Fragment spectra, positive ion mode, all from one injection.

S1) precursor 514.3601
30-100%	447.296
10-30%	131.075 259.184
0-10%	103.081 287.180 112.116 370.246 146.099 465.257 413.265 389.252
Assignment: Best ion formula, uncertain: C24H52NO10+. This scan alone may not settle the call. (p = 0.74). tR 5.2 min.
Peak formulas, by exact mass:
- 447.296 = C23H43O8+

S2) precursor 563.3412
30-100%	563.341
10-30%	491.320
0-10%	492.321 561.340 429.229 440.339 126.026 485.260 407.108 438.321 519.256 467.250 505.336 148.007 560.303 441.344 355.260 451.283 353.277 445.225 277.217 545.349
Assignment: Best ion formula, uncertain: C27H51N2O8S+. This scan alone may not settle the call. (p = 0.61). tR 5.2 min.
Structure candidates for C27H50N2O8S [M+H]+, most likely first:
- C[N+](C)(C)CC(CC(=O)[O-])OC(=O)CCCCCCCC=CCCCCCCCC(=O)NCCS(=O)(=O)O (in silico) 0.12
- none of these 0.88
Peak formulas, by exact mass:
- 148.007 = C4H6NO3S+
- 355.260 = C19H35N2O4+
- 440.339 = C25H46NO5+
- 467.250 = C25H39O6S+
- 485.260 = C25H41O7S+
- 491.320 = C24H47N2O6S+
- 505.336 = C25H49N2O6S+
- 563.341 = C27H51N2O8S+ precursor

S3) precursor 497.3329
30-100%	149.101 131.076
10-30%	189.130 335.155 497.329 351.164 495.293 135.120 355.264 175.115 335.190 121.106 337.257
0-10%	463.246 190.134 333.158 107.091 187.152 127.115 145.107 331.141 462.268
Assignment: Best ion formula, uncertain: C24H49O10+. This ion alone may not settle the call. tR 5.2 min.

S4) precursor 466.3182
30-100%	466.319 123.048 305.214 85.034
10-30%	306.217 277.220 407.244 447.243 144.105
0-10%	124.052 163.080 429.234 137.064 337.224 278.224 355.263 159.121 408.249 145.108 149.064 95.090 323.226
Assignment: Ion formula C26H44NO6+; adduct and structure open. tR 5.2 min.

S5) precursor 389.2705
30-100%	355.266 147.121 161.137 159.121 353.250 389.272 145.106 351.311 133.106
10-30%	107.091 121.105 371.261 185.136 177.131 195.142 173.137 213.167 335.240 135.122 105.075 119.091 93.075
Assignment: Ion formula C24H37O4+; adduct and structure open. This scan alone may not settle the call. Some main peaks are unassigned, so the spectrum may be mixed. tR 5.3 min.

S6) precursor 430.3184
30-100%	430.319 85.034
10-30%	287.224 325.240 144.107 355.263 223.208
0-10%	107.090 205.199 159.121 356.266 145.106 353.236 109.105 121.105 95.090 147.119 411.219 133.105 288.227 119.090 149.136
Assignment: Best ion formula, uncertain: C23H44NO6+. This scan alone may not settle the call. tR 5.4 min.

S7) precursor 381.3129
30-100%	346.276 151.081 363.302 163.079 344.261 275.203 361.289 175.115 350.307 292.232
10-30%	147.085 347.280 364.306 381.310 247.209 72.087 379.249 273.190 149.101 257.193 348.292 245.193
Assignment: Best ion formula, uncertain: C22H41N2O3+. This scan alone may not settle the call. Some main peaks are unassigned, so the spectrum may be mixed. tR 5.4 min.

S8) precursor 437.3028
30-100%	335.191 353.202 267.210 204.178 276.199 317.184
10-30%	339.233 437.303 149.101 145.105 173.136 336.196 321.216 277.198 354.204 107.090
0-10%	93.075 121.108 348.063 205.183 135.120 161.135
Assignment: Best ion formula, uncertain: C27H42NaO3+. This ion alone may not settle the call. Some main peaks are unassigned, so the spectrum may be mixed. tR 5.4 min.

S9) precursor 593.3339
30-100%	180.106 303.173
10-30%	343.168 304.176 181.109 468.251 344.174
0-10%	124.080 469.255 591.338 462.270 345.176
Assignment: Ion formula C33H45N4O6+; adduct and structure open. tR 5.4 min.

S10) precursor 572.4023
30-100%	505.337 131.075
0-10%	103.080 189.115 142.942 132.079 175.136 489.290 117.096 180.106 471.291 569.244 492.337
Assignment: Ion formula C27H58NO11+; adduct and structure open. Likely class: Organooxygen compounds. This scan alone may not settle the call. (p = 0.92). tR 5.5 min.
Peak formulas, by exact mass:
- 505.337 = C26H49O9+

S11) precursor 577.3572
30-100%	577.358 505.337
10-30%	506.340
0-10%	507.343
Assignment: Ion C27H54NaO11+, likely [M+Na]+ of C27H54O11; structure open. This ion alone may not settle the call. (p = 0.81). tR 5.5 min.

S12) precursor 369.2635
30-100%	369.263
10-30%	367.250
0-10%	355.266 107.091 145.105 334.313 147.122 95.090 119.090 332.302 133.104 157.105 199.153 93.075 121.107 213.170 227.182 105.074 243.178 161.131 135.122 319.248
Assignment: Best ion formula, uncertain: C21H37O5+. This ion alone may not settle the call. tR 5.5 min.

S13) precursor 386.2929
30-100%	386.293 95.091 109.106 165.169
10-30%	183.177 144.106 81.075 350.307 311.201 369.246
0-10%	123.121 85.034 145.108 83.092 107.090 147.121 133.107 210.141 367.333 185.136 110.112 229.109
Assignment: Ion formula C21H40NO5+; adduct and structure open. This scan alone may not settle the call. Some main peaks are unassigned, so the spectrum may be mixed. tR 5.5 min.

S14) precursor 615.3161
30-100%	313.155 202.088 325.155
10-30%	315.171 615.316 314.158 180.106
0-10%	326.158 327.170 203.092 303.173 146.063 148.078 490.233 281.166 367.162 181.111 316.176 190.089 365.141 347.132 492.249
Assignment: Tentatively Urobilinogen, CCC1=C(C)C(Cc2[nH]c(Cc3[nH]c(CC4NC(=O)C(C)=C4CC)c(C)c3CCC(=O)O)c(CCC(=O)O)c2C)NC1=O (C33H44N4O6, [M+Na]+). (p = 0.57). tR 5.6 min.
Structure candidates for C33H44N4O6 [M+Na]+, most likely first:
- Urobilinogen, CCC1=C(C)C(Cc2[nH]c(Cc3[nH]c(CC4NC(=O)C(C)=C4CC)c(C)c3CCC(=O)O)c(CCC(=O)O)c2C)NC1=O 0.57
- CCC1=C(C)C(Cc2[nH]c(Cc3[nH]c(CC4NC(=O)C(CC)=C4C)c(C)c3CCC(=O)O)c(CCC(=O)O)c2C)NC1=O 0.16
- none of these 0.27
Peak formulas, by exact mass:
- 202.088 = C12H12NO2+
- 615.316 = C33H44N4NaO6+ precursor

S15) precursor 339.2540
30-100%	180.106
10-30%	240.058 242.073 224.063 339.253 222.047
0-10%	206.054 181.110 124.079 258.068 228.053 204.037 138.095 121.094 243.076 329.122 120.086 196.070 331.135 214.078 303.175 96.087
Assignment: Best ion formula, uncertain: C18H36NaO4+. This ion alone may not settle the call. Some main peaks are unassigned, so the spectrum may be mixed. tR 5.6 min.

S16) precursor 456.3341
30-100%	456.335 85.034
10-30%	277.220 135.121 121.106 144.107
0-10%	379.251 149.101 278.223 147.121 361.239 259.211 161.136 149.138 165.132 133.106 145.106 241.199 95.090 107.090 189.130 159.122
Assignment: Best ion formula, uncertain: C25H46NO6+. tR 5.6 min.

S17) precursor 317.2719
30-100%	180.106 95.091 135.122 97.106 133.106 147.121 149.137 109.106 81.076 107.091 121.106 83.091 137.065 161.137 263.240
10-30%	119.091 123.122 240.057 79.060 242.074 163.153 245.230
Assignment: Ion C18H37O4+, likely [M+H]+ of C18H36O4; structure open. Some main peaks are unassigned, so the spectrum may be mixed. tR 5.6 min.

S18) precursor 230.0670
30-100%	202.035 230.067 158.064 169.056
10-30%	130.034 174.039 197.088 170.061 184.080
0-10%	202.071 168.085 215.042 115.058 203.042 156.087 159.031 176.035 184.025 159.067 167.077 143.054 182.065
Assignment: Losses from the precursor: C2H4 to 202.035. Tentative formulas, best first: C10H16NOS2+, score 0.21. tR 5.6 min.

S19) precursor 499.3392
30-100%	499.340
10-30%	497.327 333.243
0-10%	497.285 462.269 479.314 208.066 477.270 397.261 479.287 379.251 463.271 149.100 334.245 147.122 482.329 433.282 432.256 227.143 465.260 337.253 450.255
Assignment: Best ion formula, uncertain: C29H48NaO5+. This scan alone may not settle the call. tR 5.6 min.

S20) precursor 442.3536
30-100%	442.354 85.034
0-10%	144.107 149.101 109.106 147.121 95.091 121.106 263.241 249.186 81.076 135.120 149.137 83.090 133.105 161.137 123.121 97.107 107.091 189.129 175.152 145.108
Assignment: Best ion formula, uncertain: C25H48NO5+. tR 5.7 min.

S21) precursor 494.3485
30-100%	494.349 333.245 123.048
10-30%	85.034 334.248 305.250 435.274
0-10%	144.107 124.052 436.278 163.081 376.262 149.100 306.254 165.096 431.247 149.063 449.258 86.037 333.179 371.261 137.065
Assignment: Best ion formula, uncertain: C28H48NO6+. This scan alone may not settle the call. tR 5.7 min.

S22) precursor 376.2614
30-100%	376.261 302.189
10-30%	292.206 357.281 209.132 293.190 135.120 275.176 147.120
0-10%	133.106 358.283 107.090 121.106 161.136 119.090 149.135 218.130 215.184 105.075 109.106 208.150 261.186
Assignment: Best ion formula, uncertain: C21H34N3O3+. This scan alone may not settle the call. tR 5.7 min.

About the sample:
Organism or sample type: Mus musculus
Acquired on: impact
Time: day 49 post-infection
Treatment: Trypanosoma cruzi infection (CL+Luc)
Method: LC-MS C18 positive ESI, maXis Impact
Infection phase: post
Extract: 50% methanol
Material: feces
Latitude and longitude as deposited: 32.84 N, 117.26 W
Health: Chagas disease (infected)
